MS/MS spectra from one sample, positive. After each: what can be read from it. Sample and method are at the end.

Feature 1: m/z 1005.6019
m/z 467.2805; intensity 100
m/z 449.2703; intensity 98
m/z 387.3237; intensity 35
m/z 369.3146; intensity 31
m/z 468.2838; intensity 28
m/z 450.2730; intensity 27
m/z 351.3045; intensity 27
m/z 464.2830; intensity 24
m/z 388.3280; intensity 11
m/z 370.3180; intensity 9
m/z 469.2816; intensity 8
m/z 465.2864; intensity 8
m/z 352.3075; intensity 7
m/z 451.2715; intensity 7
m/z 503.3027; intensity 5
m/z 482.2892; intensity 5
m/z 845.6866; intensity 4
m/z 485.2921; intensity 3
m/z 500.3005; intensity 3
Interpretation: Likely formula C26H46O7S ([2M+H]+, ion C52H93O14S2+). Another ion of the same compound would help confirm this. Elutes at 5.1 min.
Annotated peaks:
  451.2715: C22H43O7S+

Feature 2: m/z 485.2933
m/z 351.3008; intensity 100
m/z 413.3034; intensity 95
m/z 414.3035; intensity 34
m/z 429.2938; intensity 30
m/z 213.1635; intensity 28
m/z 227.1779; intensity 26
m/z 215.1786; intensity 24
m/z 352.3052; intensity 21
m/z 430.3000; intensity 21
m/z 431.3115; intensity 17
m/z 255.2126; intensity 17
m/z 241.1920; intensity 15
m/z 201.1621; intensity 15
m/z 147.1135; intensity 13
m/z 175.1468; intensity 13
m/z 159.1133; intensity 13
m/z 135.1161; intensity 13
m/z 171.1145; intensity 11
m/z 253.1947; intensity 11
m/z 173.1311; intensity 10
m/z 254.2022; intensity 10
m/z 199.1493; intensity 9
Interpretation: Composition C26H45O6S+; not identified further. This scan alone may not settle the call. Elutes at 5.1 min.
Annotated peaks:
  413.3034: C24H45O3S+
  255.2126: C16H31S+
  241.1920: C18H25+
  227.1779: C17H23+
  215.1786: C16H23+
  213.1635: C16H21+
  201.1621: C15H21+
  199.1493: C12H23S+
  175.1468: C13H19+
  173.1311: C13H17+
  171.1145: C13H15+
  135.1161: C10H15+

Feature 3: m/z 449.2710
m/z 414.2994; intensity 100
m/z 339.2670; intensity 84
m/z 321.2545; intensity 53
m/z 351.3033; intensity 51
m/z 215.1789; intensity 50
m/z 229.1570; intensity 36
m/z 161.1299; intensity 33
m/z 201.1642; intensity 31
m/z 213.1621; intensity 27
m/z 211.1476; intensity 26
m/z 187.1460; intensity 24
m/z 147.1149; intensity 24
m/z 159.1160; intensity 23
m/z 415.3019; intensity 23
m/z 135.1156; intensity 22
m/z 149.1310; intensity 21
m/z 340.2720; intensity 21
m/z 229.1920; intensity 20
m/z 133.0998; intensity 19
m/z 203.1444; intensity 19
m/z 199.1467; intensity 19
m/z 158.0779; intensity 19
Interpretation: Ion formula probably C26H41O4S+. Another ion of the same compound would help confirm this. Elutes at 5.1 min.
Annotated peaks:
  351.3033: C26H39+
  321.2545: C24H33+
  229.1920: C17H25+
  229.1570: C16H21O+
  215.1789: C16H23+
  213.1621: C16H21+
  211.1476: C16H19+
  203.1444: C11H23OS+
  199.1467: C15H19+
  187.1460: C14H19+
  159.1160: C12H15+
  149.1310: C11H17+
  147.1149: C11H15+
  135.1156: C10H15+
  133.0998: C10H13+

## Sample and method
Source given for the study: animalia
Instrument: maXis
Preparation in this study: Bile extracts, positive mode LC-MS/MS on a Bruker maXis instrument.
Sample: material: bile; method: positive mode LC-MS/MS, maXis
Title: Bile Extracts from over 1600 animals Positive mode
